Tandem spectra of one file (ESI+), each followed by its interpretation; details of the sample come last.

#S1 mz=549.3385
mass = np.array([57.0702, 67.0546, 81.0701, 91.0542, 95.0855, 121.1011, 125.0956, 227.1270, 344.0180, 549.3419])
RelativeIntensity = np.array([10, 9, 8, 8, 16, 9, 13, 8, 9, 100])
label = ["C4H9+", "C5H7+", "C6H9+", "C7H7+", "C7H11+", "C9H13+", "C8H13O+", "C12H19O4+", "", "C26H54KO9+ precursor"]
Assignment: Best ion formula, uncertain: C26H54KO9+. Another ion of the same compound would help confirm this. (p = 0.74). It comes off at 6.4 min.

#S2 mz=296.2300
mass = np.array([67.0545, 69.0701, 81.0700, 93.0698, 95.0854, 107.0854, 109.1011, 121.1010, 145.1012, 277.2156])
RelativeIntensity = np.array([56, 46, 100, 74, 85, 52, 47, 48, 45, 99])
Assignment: The ion is C18H31O3+. The selected precursor is its M+1 isotope peak. (p = 0.97). It comes off at 6.4 min.

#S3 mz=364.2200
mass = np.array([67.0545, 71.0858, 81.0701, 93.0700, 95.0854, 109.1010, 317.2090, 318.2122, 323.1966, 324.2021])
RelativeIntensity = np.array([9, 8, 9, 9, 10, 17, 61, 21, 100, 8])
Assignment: By mass alone: 109.1010 C8H13+, 95.0854 C7H11+, 93.0700 C7H9+, 81.0701 C6H9+, 71.0858 C5H11+, 67.0545 C5H7+. It comes off at 6.5 min.

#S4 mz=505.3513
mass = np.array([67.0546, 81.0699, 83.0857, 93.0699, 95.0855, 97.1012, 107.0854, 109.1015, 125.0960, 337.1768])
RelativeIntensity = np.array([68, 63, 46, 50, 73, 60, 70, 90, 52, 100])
label = ["C5H7+", "C6H9+", "C6H11+", "C7H9+", "C7H11+", "C7H13+", "C8H11+", "C8H13+", "C8H13O+", ""]
Assignment: The ion is C30H49O6+. This scan alone may not settle the call. (p = 0.96). It comes off at 6.5 min.

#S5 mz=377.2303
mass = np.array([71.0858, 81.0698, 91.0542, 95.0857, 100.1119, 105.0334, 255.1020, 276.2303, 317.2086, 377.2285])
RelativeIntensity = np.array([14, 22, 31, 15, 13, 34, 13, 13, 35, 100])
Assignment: Neutral losses: C2H4O2 to 317.2086. By mass alone: 100.1119 C6H14N+, 95.0857 C7H11+, 91.0542 C7H7+, 81.0698 C6H9+, 71.0858 C5H11+. Often a marker: 91.0542 (benzyl or tropylium); isomers are possible. It comes off at 6.5 min.

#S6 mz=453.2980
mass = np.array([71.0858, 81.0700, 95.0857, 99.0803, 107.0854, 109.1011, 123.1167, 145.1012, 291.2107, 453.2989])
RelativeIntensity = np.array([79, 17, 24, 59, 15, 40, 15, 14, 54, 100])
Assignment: Ranked ion formulas (unconfirmed): C29H41O4+, score 0.54. The first would be C29H40O4 as [M+H]+. Assuming C29H41O4+: fragment formulas: 291.2107 C22H27+, 145.1012 C11H13+, 123.1167 C9H15+, 109.1011 C8H13+, 107.0854 C8H11+, 99.0803 C6H11O+, 95.0857 C7H11+, 81.0700 C6H9+, 71.0858 C5H11+. It comes off at 6.5 min.

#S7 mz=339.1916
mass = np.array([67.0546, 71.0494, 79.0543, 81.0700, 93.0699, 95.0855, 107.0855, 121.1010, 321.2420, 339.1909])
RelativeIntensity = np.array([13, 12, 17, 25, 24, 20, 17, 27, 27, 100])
label = ["C5H7+", "C4H7O+", "C6H7+", "C6H9+", "C7H9+", "C7H11+", "C8H11+", "C9H13+", "", "C20H28NaO3+ precursor"]
Assignment: Likely formula C20H28O3 ([M+Na]+, ion C20H28NaO3+). (p = 0.78). It comes off at 6.5 min.

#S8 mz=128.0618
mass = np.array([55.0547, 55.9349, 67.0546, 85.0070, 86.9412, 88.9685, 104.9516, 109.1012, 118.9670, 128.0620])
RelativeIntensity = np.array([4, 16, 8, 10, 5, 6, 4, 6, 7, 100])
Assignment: By mass alone: 67.0546 C5H7+. It comes off at 6.5 min.

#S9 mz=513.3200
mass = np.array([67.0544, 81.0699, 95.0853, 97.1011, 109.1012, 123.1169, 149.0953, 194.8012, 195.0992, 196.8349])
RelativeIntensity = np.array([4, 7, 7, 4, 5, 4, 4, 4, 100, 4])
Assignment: By mass alone: 109.1012 C8H13+, 95.0853 C7H11+, 81.0699 C6H9+. It comes off at 6.5 min.

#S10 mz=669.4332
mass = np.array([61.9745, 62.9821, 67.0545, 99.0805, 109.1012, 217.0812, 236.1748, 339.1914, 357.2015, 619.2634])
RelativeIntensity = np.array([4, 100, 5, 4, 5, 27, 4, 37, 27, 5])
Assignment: By mass alone: 109.1012 C8H13+, 67.0545 C5H7+. It comes off at 6.5 min.

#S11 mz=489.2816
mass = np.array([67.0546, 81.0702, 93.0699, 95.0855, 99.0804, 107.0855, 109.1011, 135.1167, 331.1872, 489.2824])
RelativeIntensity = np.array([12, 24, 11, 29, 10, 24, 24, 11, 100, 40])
label = ["C5H7+", "C6H9+", "C7H9+", "C7H11+", "C6H11O+", "C8H11+", "C8H13+", "C10H15+", "C18H28NaO4+", "C26H42NaO7+ precursor"]
Assignment: Best ion formula, uncertain: C26H42NaO7+. (p = 0.57). It comes off at 6.5 min.

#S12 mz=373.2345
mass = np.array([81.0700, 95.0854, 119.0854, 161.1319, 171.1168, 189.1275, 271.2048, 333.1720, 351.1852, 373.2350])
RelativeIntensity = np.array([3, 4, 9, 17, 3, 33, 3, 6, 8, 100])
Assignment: By mass alone: 171.1168 C13H15+, 161.1319 C12H17+, 119.0854 C9H11+, 95.0854 C7H11+, 81.0700 C6H9+. Ranked ion formulas (unconfirmed): C21H34NaO4+, score 0.08. It comes off at 6.5 min.

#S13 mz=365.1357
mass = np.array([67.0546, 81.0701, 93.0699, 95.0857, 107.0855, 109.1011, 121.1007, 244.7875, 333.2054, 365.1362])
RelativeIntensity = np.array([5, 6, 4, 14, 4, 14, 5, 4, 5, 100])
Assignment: By mass alone: 121.1007 C9H13+, 109.1011 C8H13+, 107.0855 C8H11+, 95.0857 C7H11+, 93.0699 C7H9+, 81.0701 C6H9+, 67.0546 C5H7+. Ranked ion formulas (unconfirmed): C15H26O8P+, score 0.19. It comes off at 6.6 min.

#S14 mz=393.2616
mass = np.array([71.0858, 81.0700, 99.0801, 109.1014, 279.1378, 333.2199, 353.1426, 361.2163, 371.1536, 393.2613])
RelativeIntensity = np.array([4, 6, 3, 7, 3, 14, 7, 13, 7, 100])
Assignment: By mass alone: 109.1014 C8H13+, 99.0801 C6H11O+, 81.0700 C6H9+, 71.0858 C5H11+. It comes off at 6.6 min.

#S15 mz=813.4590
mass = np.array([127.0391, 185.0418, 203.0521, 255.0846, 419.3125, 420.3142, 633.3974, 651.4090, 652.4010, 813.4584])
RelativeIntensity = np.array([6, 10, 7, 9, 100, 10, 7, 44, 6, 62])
label = ["C6H7O3+", "C6H10NaO5+", "C6H12NaO6+", "C10H16NaO6+", "C24H44NaO4+", "", "C34H58NaO9+", "", "", "C40H70NaO15+ precursor"]
Assignment: Likely formula C40H70O15 ([M+Na]+, ion C40H70NaO15+). Another ion of the same compound would help confirm this. (p = 0.72). It comes off at 6.6 min.

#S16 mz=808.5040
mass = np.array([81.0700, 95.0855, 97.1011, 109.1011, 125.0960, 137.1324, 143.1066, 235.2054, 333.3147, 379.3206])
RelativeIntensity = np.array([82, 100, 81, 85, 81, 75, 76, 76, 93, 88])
label = ["C6H9+", "C7H11+", "C7H13+", "C8H13+", "C8H13O+", "C10H17+", "C8H15O2+", "C16H27O+", "C23H41O+", "C24H43O3+"]
Assignment: Likely formula C40H70O15 ([M+NH4]+, ion C40H74NO15+). (p = 0.77). It comes off at 6.6 min.

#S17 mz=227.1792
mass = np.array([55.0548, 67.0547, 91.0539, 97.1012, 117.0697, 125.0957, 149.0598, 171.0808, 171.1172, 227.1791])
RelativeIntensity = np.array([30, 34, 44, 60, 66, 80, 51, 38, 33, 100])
label = ["C4H7+", "C5H7+", "C7H7+", "C7H13+", "C9H9+", "", "", "", "C13H15+ (loss of C4H8)", "C17H23+ precursor"]
Assignment: Best ion formula, uncertain: C17H23+. (p = 0.72). It comes off at 6.6 min.

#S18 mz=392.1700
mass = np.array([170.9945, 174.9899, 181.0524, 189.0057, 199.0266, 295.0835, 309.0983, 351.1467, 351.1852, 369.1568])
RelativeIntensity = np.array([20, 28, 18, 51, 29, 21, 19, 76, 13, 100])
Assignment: Unknown. It comes off at 6.6 min.

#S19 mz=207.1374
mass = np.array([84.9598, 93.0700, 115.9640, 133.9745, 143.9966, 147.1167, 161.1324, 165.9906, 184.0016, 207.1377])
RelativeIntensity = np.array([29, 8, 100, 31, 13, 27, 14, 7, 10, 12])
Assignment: Best ion formula, uncertain: C13H19O2+. Much of the strong signal is not assigned to this ion. It comes off at 6.6 min.

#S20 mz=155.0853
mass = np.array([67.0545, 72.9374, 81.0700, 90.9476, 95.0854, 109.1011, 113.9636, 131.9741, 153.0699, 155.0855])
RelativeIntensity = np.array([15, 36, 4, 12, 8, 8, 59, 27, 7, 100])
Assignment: Best ion formula, uncertain: C12H11+. May be an in-source fragment. Much of the strong signal is not assigned to this ion. It comes off at 6.7 min.

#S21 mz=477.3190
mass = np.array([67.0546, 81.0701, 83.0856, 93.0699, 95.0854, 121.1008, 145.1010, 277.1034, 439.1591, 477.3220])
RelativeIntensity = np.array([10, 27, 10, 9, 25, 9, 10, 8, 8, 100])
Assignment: By mass alone: 145.1010 C11H13+, 121.1008 C9H13+, 95.0854 C7H11+, 93.0699 C7H9+, 83.0856 C6H11+, 81.0701 C6H9+, 67.0546 C5H7+. Ranked ion formulas (unconfirmed): C28H45O6+, score 0.29. It comes off at 6.7 min.

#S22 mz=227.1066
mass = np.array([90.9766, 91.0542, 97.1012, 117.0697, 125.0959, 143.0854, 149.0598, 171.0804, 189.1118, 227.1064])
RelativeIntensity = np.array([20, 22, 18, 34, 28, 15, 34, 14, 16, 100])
label = ["", "C7H7+", "", "C9H9+", "", "C11H11+ (loss of C4H4O2)", "C9H9O2+ (loss of C6H6)", "C12H11O+ (loss of C3H4O)", "", "C15H15O2+ precursor"]
Assignment: Likely formula C15H14O2 ([M+H]+, ion C15H15O2+). (p = 0.72). It comes off at 6.7 min.
Structure candidates for C15H14O2 [M+H]+, most likely first: Pinosylvin methyl ether, COc1cc(O)cc(C=Cc2ccccc2)c1, p=47%; 2-methyl-2-phenyl-3H-1-benzofuran-5-ol, CC1(c2ccccc2)Cc2cc(O)ccc2O1, p=4%; 4-[(1S)-1-phenylprop-2-enyl]benzene-1,3-diol, C=CC(c1ccccc1)c1ccc(O)cc1O, p=4%; not listed, p=45%

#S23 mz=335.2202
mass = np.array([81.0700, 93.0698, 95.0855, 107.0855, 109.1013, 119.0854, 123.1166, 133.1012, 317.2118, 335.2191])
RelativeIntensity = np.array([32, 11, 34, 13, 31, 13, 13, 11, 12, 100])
label = ["C6H9+", "C7H9+", "C7H11+", "C8H11+", "C8H13+", "C9H11+", "C9H15+", "C10H13+", "", "C18H32NaO4+ precursor"]
Assignment: Likely formula C18H32O4 ([M+Na]+, ion C18H32NaO4+). (p = 0.84). It comes off at 6.7 min.

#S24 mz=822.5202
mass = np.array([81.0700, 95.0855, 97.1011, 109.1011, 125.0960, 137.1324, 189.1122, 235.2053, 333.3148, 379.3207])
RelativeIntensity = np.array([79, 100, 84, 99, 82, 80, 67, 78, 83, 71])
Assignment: By mass alone: 137.1324 C10H17+, 125.0960 C8H13O+, 109.1011 C8H13+, 97.1011 C7H13+, 95.0855 C7H11+, 81.0700 C6H9+. It comes off at 6.8 min.

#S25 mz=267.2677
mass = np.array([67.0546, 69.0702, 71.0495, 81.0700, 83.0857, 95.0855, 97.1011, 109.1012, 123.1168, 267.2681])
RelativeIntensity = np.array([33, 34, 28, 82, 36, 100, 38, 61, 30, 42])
label = ["C5H7+", "C5H9+", "C4H7O+", "C6H9+", "C6H11+", "C7H11+", "C7H13+", "C8H13+", "C9H15+", "C18H35O+ precursor"]
Assignment: The ion is C18H35O+. Likely class: Fatty Acyls. (p = 1.00). It comes off at 6.8 min.

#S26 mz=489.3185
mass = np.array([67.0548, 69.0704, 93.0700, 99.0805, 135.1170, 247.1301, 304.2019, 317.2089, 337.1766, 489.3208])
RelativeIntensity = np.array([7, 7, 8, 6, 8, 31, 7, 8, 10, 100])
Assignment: By mass alone: 135.1170 C10H15+, 99.0805 C6H11O+, 93.0700 C7H9+, 69.0704 C5H9+, 67.0548 C5H7+. It comes off at 6.8 min.

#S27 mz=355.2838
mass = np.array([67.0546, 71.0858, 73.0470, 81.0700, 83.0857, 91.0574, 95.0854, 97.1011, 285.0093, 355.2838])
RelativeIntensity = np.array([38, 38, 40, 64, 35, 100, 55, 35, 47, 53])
label = ["C5H7+", "C5H11+", "", "C6H9+", "C6H11+", "", "C7H11+", "C7H13+", "", "C21H39O4+ precursor"]
Assignment: The ion is C21H39O4+. Likely class: Glycerolipids. (p = 1.00). It comes off at 6.8 min.

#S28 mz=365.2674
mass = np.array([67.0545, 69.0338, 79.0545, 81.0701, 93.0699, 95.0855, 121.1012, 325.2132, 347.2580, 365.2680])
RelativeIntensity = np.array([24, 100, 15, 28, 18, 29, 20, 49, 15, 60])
label = ["C5H7+", "C4H5O+", "C6H7+", "C6H9+", "C7H9+", "C7H11+", "C9H13+", "", "C22H35O3+ (loss of H2O)", "C22H37O4+ precursor"]
Assignment: Likely formula C22H36O4 ([M+H]+, ion C22H37O4+). (p = 0.70). It comes off at 6.8 min.

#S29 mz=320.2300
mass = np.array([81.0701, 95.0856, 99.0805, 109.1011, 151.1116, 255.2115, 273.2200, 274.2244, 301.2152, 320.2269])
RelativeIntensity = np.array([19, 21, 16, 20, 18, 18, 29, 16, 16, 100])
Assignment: Neutral losses: CH2O2 to 274.2244. By mass alone: 151.1116 C10H15O+, 109.1011 C8H13+, 99.0805 C6H11O+, 95.0856 C7H11+, 81.0701 C6H9+. It comes off at 6.8 min.

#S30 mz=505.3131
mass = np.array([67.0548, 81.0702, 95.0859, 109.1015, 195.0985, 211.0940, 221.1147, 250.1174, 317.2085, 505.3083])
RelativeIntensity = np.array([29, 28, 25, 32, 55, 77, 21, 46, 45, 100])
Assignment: By mass alone: 109.1015 C8H13+, 95.0859 C7H11+, 81.0702 C6H9+. It comes off at 6.8 min.

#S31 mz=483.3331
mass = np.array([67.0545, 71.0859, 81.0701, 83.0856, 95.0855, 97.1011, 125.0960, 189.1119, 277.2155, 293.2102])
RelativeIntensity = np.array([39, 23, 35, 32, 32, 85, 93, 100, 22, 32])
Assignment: By mass alone: 125.0960 C8H13O+, 97.1011 C7H13+, 95.0855 C7H11+, 83.0856 C6H11+, 81.0701 C6H9+, 71.0859 C5H11+, 67.0545 C5H7+. It comes off at 6.8 min.

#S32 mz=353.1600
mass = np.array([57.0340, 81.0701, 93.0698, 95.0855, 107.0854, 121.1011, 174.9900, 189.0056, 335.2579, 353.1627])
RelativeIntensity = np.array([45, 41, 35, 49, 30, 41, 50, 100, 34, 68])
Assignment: By mass alone: 121.1011 C9H13+, 107.0854 C8H11+, 95.0855 C7H11+, 93.0698 C7H9+, 81.0701 C6H9+, 57.0340 C3H5O+. It comes off at 6.8 min.

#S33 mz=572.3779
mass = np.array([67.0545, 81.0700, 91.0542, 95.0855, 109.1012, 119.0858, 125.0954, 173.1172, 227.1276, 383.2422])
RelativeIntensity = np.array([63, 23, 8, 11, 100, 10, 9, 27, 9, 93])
label = ["C5H7+", "C6H9+", "C7H7+", "C7H11+", "C8H13+", "C9H11+", "C8H13O+", "C9H17O3+", "C12H19O4+", "C21H35O6+"]
Assignment: Best ion formula, uncertain: C30H54NO9+. It comes off at 6.9 min.

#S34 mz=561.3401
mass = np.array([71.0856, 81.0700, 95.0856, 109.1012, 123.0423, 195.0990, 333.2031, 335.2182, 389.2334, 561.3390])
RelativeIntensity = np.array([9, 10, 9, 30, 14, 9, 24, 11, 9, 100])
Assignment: By mass alone: 109.1012 C8H13+, 95.0856 C7H11+, 81.0700 C6H9+, 71.0856 C5H11+. It comes off at 6.9 min.

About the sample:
MS platform: Q Exactive
Preparation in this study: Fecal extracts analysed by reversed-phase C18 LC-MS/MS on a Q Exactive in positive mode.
Run type: medium control
Data set: ONR Primary - Rat - fecal
Accession: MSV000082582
